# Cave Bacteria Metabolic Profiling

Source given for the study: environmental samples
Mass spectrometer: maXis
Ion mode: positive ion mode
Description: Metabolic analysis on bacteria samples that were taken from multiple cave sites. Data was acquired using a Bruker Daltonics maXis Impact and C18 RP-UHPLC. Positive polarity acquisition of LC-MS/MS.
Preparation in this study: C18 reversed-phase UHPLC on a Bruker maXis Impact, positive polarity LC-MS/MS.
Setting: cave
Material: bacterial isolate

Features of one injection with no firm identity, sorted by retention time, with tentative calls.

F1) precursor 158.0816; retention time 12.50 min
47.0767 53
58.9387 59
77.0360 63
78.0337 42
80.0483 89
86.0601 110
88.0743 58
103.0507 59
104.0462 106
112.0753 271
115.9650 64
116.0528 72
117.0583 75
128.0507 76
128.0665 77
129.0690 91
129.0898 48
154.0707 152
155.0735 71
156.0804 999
Tentative composition C7H12NO3+. Much of the strong signal is not assigned to this ion.

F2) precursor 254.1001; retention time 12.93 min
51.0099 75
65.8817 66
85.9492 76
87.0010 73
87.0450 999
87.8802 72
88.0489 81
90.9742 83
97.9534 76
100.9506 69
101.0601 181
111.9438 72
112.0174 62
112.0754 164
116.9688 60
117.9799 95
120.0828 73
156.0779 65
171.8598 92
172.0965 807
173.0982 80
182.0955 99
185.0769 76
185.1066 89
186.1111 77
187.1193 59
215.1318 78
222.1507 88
[M+Na]+ of C10H17NO5; best candidate, uncertain: 2-[acetyl(2-acetyloxyethyl)amino]ethyl acetate, CC(=O)OCCN(CCOC(C)=O)C(C)=O. A better scan would help confirm this.
Assigned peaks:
- 87.0450: C4H7O2+
- 101.0601: C5H9O2+
- 112.0754: C6H10NO+
- 185.0769: C7H14NaO4+ loss of C3H3NO
Possible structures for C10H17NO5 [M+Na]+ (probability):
- 2-[acetyl(2-acetyloxyethyl)amino]ethyl acetate, CC(=O)OCCN(CCOC(C)=O)C(C)=O, p=59%
- something else, p=41%

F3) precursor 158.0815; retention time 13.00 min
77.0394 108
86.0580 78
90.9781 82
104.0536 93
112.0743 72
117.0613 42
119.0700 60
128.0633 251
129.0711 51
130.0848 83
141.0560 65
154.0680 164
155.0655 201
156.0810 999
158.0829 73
Ion formula C7H12NO3+; adduct and structure open. A better scan would help confirm this. Much of the strong signal is not assigned to this ion.

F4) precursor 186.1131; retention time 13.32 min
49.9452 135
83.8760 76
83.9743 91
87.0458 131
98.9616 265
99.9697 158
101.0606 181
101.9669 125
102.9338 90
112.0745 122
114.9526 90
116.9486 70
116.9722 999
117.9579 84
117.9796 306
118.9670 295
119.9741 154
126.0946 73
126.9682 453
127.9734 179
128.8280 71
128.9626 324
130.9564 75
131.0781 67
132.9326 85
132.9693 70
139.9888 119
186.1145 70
Tentative composition C9H16NO3+. This spectrum alone may not be enough to confirm it. Much of the strong signal is not assigned to this ion.

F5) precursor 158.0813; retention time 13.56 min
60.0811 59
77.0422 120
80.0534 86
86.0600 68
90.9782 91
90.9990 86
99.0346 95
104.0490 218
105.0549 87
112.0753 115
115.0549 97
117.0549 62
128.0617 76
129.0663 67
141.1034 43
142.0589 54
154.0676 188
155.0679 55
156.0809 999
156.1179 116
Tentative composition C7H12NO3+. Much of the strong signal is not assigned to this ion.

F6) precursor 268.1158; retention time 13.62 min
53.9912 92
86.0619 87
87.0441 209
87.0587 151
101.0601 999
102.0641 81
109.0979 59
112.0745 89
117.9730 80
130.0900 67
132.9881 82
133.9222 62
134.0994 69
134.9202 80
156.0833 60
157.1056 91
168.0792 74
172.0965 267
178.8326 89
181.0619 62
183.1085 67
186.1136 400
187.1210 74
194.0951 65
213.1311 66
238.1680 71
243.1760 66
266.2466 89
Fragments with one fitting formula: 87.0441 C4H7O2+, 86.0619 C4H8NO+. Candidate ion formulas, none certain: C13H18NO5+, score 0.20; C11H17F3NO3+, score 0.10.

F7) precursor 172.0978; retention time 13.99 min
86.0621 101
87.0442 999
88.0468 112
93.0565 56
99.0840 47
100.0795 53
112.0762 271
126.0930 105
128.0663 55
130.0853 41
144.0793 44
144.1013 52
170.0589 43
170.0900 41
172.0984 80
Tentative composition C8H14NO3+.
Assigned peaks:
- 87.0442: C4H7O2+ loss of C4H7NO
- 112.0762: C6H10NO+ loss of C2H4O2
- 126.0930: C7H12NO+ loss of CH2O2
- 130.0853: C6H12NO2+ loss of C2H2O
- 144.1013: C7H14NO2+ loss of CO
- 172.0984: C8H14NO3+ precursor

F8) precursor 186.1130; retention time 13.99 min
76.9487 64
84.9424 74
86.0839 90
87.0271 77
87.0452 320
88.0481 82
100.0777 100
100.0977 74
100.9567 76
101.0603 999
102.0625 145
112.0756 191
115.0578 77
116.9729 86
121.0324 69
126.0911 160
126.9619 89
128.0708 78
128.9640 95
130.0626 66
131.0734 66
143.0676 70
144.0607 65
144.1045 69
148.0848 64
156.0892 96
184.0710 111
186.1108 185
Likely formula C9H15NO3 ([M+H]+, ion C9H16NO3+).
Assigned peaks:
- 87.0452: C4H7O2+ loss of C5H9NO
- 101.0603: C5H9O2+ loss of C4H7NO
- 112.0756: C6H10NO+ loss of C3H6O2
- 126.0911: C7H12NO+ loss of C2H4O2
- 128.0708: C6H10NO2+ loss of C3H6O
- 186.1108: C9H16NO3+ precursor
